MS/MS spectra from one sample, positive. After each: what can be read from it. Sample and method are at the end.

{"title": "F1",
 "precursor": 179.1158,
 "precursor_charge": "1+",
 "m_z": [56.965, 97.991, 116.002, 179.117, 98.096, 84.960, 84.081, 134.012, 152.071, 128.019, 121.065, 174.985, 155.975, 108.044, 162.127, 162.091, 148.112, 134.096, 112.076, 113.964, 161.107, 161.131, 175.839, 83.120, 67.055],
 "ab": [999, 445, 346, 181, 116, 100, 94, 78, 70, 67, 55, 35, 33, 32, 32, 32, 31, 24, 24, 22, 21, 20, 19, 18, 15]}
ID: Small ions: 98.096 C6H12N+, 84.081 C5H10N+. It comes off at 7.3 min.

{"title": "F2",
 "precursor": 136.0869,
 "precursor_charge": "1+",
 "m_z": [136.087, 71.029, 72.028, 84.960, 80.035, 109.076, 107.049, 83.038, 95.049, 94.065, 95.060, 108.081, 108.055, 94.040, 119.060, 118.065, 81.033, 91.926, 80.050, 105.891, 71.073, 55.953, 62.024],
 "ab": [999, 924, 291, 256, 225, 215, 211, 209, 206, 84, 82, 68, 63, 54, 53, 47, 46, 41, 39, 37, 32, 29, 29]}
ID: Composition C7H10N3+; not identified further. A better scan would help confirm this. It comes off at 7.3 min.

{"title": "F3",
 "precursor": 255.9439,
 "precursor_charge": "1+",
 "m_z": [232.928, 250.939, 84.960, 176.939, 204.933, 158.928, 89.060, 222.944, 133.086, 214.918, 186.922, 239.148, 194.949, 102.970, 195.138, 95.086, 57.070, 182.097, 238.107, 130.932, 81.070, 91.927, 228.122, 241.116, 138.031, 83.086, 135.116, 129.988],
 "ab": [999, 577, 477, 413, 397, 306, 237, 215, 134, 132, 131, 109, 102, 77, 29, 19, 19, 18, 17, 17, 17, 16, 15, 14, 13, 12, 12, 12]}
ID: Reads as inorganic or metal-containing ion. It comes off at 7.3 min.

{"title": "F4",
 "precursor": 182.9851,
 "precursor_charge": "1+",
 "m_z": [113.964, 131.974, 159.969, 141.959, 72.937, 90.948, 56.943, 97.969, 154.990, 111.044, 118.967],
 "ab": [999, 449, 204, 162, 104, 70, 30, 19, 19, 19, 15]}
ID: Reads as inorganic or metal-containing ion. It comes off at 7.3 min.

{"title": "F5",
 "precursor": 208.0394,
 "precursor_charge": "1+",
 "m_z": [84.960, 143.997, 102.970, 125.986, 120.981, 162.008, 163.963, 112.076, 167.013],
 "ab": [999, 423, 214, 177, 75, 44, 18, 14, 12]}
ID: Probably not a sample metabolite as such: calcium adduct ion, CaC7H10N3O2+. It comes off at 7.4 min.

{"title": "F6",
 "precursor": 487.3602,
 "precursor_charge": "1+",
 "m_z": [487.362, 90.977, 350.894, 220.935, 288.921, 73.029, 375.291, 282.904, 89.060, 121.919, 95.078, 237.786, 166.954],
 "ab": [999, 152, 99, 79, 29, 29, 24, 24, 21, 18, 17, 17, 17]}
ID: Best ion formula, uncertain: C25H52NaO7+. Another ion of the same compound would help confirm this. It comes off at 7.4 min.

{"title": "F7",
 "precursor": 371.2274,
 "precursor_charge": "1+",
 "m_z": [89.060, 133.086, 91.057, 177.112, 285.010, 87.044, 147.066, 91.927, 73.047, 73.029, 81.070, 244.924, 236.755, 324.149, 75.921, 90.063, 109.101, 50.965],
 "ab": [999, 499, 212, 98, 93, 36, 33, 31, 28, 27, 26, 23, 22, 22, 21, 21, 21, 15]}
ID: Likely Octaethylene glycol, OCCOCCOCCOCCOCCOCCOCCOCCO (C16H34O9, [M+H]+). Class: Organooxygen compounds. It comes off at 7.4 min.
Assigned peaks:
177.112 = C8H17O4+ from *CCOCCOCCOCCO
133.086 = C6H13O3+ from *CCOCCOCCO
89.060 = C4H9O2+ from *CCOCCO
Chance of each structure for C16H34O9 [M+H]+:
Octaethylene glycol, OCCOCCOCCOCCOCCOCCOCCOCCO, p=0.89
not listed, p=0.11

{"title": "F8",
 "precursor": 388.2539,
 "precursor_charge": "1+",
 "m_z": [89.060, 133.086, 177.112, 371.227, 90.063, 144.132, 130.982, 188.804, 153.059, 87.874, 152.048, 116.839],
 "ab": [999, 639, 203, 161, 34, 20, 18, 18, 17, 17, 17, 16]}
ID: Likely Octaethylene glycol, OCCOCCOCCOCCOCCOCCOCCOCCO (C16H34O9, [M+NH4]+). Class: Organooxygen compounds. It comes off at 7.4 min.
Assigned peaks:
371.227 = C16H35O9+ (NH3 lost)
177.112 = C8H17O4+ from *CCOCCOCCOCCO
133.086 = C6H13O3+ from *CCOCCOCCO
89.060 = C4H9O2+ from *CCOCCO
Chance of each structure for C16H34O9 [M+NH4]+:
Octaethylene glycol, OCCOCCOCCOCCOCCOCCOCCOCCO, p=0.89
not listed, p=0.11

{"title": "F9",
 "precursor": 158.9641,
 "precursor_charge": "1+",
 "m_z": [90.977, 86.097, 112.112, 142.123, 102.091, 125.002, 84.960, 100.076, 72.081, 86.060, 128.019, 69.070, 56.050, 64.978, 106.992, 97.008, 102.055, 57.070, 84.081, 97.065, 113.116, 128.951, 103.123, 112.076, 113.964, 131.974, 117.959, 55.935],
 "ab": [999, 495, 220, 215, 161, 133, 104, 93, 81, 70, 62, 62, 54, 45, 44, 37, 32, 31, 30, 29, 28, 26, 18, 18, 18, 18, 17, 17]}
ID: Unknown. It comes off at 7.4 min.

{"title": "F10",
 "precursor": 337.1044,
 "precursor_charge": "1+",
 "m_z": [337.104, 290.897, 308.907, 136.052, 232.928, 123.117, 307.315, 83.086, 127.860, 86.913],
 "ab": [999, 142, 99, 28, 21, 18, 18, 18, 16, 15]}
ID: Best ion formula, uncertain: C18H18NaO5+. Another ion of the same compound would help confirm this. It comes off at 7.5 min.

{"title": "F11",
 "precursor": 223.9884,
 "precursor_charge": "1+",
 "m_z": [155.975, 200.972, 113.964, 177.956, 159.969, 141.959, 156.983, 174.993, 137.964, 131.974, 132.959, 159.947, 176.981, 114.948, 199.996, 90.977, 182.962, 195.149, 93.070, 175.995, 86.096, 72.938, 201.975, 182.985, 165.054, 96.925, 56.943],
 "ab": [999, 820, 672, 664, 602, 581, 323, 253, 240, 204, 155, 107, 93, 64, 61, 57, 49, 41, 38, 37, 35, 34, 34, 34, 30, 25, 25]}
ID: Reads as inorganic or metal-containing ion. It comes off at 7.5 min.

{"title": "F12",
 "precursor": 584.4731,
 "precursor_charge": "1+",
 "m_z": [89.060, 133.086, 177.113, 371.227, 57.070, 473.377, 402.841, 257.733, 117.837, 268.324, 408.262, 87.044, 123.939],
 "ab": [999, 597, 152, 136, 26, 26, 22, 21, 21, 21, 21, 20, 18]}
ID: [M+NH4]+ of C30H62O9; a weak lead is CCCCCCCCCCCCCCOCCOCCOCCOCCOCCOCCOCCOCCO or something close to it. Class: Organooxygen compounds. It comes off at 7.6 min.
Assigned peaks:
371.227 = C16H35O9+
177.113 = C8H17O4+
133.086 = C6H13O3+
89.060 = C4H9O2+
Chance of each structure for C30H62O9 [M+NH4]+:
CCCCCCCCCCCCCCOCCOCCOCCOCCOCCOCCOCCOCCO, p=0.60
not listed, p=0.40

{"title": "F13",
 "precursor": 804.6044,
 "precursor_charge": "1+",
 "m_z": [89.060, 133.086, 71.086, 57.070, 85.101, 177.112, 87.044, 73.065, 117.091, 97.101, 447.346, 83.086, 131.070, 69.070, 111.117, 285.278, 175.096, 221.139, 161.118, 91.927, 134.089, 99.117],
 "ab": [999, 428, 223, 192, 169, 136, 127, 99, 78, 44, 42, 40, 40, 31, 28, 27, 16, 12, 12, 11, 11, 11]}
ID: [M+NH4]+ of C40H82O14; a weak lead is CCCCCCCCCCCCCCOCCOCCOCCOCCOCCOCCOCCOCCOCCOCCOCCOCCOCCO or something close to it. Class: Organooxygen compounds. It comes off at 7.6 min.
Assigned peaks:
177.112 = C8H17O4+
133.086 = C6H13O3+
117.091 = C6H13O2+
97.101 = C7H13+
89.060 = C4H9O2+
87.044 = C4H7O2+
85.101 = C6H13+
73.065 = C4H9O+
71.086 = C5H11+
57.070 = C4H9+
Chance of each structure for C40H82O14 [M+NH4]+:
CCCCCCCCCCCCCCOCCOCCOCCOCCOCCOCCOCCOCCOCCOCCOCCOCCOCCO, p=0.52
not listed, p=0.48

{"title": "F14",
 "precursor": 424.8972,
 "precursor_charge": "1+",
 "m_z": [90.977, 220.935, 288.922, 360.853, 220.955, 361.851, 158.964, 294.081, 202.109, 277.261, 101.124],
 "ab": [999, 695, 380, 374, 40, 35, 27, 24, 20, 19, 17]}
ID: Reads as inorganic or metal-containing ion. It comes off at 7.6 min.

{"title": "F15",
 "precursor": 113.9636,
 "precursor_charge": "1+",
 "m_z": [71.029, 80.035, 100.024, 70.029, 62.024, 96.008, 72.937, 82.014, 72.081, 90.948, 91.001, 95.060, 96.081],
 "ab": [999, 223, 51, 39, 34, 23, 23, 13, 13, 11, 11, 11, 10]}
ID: Probably not a sample metabolite as such: iron adduct ion, FeC2H4NO+. A better scan would help confirm this. It comes off at 7.6 min.

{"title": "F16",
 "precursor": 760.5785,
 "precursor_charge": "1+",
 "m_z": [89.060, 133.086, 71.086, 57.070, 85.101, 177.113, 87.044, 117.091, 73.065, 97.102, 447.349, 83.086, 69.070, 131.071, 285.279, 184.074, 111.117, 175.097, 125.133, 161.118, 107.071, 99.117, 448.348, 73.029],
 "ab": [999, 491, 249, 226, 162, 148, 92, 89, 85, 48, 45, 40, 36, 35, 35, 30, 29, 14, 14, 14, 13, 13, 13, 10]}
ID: [M+NH4]+ of C38H78O13; a weak lead is CCCCCCCCCCCCCCOCCOCCOCCOCCOCCOCCOCCOCCOCCOCCOCCOCCO or something close to it. Class: Organooxygen compounds. It comes off at 7.6 min.
Assigned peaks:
177.113 = C8H17O4+
133.086 = C6H13O3+
117.091 = C6H13O2+
97.102 = C7H13+
89.060 = C4H9O2+
87.044 = C4H7O2+
85.101 = C6H13+
83.086 = C6H11+
73.065 = C4H9O+
71.086 = C5H11+
57.070 = C4H9+
Chance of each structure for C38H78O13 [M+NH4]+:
CCCCCCCCCCCCCCOCCOCCOCCOCCOCCOCCOCCOCCOCCOCCOCCOCCO, p=0.53
not listed, p=0.47

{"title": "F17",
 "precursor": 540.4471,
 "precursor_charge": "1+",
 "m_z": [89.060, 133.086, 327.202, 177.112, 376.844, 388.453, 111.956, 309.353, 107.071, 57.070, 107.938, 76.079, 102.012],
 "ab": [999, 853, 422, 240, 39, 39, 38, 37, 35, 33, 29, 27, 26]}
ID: [M+NH4]+ of C28H58O8; a weak lead is CCCCCCCCCCCCCCOCCOCCOCCOCCOCCOCCOCCO or something close to it. Class: Organooxygen compounds. It comes off at 7.6 min.
Assigned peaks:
327.202 = C14H31O8+
Chance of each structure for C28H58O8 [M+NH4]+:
CCCCCCCCCCCCCCOCCOCCOCCOCCOCCOCCOCCO, p=0.60
not listed, p=0.40

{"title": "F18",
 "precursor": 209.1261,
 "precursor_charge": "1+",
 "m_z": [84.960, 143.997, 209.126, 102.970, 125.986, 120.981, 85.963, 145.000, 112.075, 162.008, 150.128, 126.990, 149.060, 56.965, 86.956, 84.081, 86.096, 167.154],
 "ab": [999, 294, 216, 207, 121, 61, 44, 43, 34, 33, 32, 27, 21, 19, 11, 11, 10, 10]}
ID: Composition C9H18N2NaO2+; not identified further. Another ion of the same compound would help confirm this. Much of the strong signal is not assigned to this ion. It comes off at 7.6 min.

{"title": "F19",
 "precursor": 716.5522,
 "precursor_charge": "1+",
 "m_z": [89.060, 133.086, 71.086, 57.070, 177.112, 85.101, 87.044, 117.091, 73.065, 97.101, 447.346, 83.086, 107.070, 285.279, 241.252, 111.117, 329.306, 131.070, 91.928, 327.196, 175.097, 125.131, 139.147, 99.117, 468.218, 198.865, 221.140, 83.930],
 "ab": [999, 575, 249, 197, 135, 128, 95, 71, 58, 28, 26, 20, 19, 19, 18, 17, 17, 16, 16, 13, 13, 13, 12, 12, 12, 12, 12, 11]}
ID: [M+NH4]+ of C36H74O12; a weak lead is CCCCCCCCCCCCCCOCCOCCOCCOCCOCCOCCOCCOCCOCCOCCOCCO or something close to it. Class: Organooxygen compounds. It comes off at 7.6 min.
Assigned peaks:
177.112 = C8H17O4+
133.086 = C6H13O3+
117.091 = C6H13O2+
89.060 = C4H9O2+
87.044 = C4H7O2+
85.101 = C6H13+
73.065 = C4H9O+
71.086 = C5H11+
57.070 = C4H9+
Chance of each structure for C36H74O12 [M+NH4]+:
CCCCCCCCCCCCCCOCCOCCOCCOCCOCCOCCOCCOCCOCCOCCOCCO, p=0.57
not listed, p=0.43

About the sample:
Instrument: Q Exactive
Study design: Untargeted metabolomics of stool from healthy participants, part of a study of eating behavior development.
Run type: blank
Method: C18 RP-UHPLC, Q Exactive, positive mode
Data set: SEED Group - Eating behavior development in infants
